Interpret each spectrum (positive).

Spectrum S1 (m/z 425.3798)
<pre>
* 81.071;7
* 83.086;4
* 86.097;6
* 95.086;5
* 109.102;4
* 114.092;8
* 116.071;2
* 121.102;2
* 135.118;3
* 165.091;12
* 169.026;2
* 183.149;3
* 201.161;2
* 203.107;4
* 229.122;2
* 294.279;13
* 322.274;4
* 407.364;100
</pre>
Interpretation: Low-mass fragments fit 114.092 C6H12NO+, 86.097 C5H12N+, 81.071 C6H9+. Eluted at 618 s.

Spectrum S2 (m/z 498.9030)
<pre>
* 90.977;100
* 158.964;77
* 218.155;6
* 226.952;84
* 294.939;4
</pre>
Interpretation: Reads as salt cluster ion (C7H3O10F6Na6+). Estimated probability 0.96. Eluted at 677 s.

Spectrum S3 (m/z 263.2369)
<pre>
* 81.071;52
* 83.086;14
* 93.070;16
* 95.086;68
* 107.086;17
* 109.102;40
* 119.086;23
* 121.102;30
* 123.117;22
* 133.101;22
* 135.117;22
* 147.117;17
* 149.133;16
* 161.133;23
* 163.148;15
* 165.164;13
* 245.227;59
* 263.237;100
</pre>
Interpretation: Ion formula C18H31O+; adduct and structure open. Class: Fatty Acyls. Estimated probability 1.00. Eluted at 581 s.
Peak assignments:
81.071 C6H9+
83.086 C6H11+
93.070 C7H9+
95.086 C7H11+
107.086 C8H11+
109.102 C8H13+
119.086 C9H11+
121.102 C9H13+
123.117 C9H15+
133.101 C10H13+
135.117 C10H15+
147.117 C11H15+
149.133 C11H17+
161.133 C12H17+
163.148 C12H19+
165.164 C12H21+ (loss of C6H10O)
245.227 C18H29+ (loss of H2O)
263.237 precursor

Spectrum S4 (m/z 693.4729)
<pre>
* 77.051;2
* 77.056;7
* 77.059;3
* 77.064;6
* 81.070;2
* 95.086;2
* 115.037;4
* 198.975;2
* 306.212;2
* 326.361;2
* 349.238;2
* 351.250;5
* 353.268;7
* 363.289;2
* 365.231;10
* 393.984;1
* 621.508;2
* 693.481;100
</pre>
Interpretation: Low-mass fragments fit 95.086 C7H11+, 81.070 C6H9+, 77.059 C3H9O2+. Eluted at 610 s.

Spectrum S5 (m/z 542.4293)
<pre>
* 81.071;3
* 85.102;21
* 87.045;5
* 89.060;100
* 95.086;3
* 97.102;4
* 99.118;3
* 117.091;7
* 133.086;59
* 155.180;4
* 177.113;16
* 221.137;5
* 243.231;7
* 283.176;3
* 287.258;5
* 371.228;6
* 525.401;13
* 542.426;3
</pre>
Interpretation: [M+NH4]+ of C27H56O9; a weak lead is CCCCCCCCCCCOCCOCCOCCOCCOCCOCCOCCOCCO or something close to it. Class: Organooxygen compounds. Estimated probability 0.57. Eluted at 584 s.
Peak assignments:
85.102 C6H13+
87.045 C4H7O2+
89.060 C4H9O2+
97.102 C7H13+
117.091 C6H13O2+
133.086 C6H13O3+
177.113 C8H17O4+
287.258 C17H35O3+
371.228 C16H35O9+
525.401 C27H57O9+ (loss of NH3)
542.426 precursor
Possible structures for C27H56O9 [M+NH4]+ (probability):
CCCCCCCCCCCOCCOCCOCCOCCOCCOCCOCCOCCO, p=0.57
something else, p=0.43

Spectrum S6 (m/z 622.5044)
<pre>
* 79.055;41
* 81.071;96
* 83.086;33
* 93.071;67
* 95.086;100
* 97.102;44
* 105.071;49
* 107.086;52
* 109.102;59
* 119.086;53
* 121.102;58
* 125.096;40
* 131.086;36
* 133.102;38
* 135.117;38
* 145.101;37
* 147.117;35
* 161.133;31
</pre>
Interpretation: Tentative composition C37H68NO6+. Estimated probability 0.53. Eluted at 659 s.
Peak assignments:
79.055 C6H7+
81.071 C6H9+
83.086 C6H11+
93.071 C7H9+
95.086 C7H11+
97.102 C7H13+
105.071 C8H9+
107.086 C8H11+
109.102 C8H13+
119.086 C9H11+
121.102 C9H13+
125.096 C8H13O+
131.086 C10H11+
133.102 C10H13+
135.117 C10H15+
145.101 C11H13+
147.117 C11H15+
161.133 C12H17+
Possible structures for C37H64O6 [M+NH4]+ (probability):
CCCCCC1OC1CC=CCCCCCCCC(=O)OCOC(=O)CCCCCCCC=CCC1OC1CCCCC, p=0.10
CCCCCCCCCCC(O)C1CCC(C2CCC(C3CCC(CCCCCCCCCC4=CC(C)OC4=O)O3)O2)O1, p=0.04
Chamuvarinin, CCCCCCC1CCCC(C2CCC(C3CCC(C(O)CCCCCCCCCCCCC4=CC(C)OC4=O)O3)O2)O1, p=0.04
CCCCCCCCCCC(O)C1CCC(C2CCC(C(O)CCCCCCCCCC=CCC3=CC(C)OC3=O)O2)O1, p=0.04
CCCCCCCCCCCCC(O)C1CCC(C2CCC(CC=CCCCCCCC(O)CC3=CC(C)OC3=O)O2)O1, p=0.03
something else, p=0.75

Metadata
Source: Mus musculus
Mass spectrometer: Q Exactive
Health: healthy
Extract: methanol-water (4:1)
Material: feces
Method: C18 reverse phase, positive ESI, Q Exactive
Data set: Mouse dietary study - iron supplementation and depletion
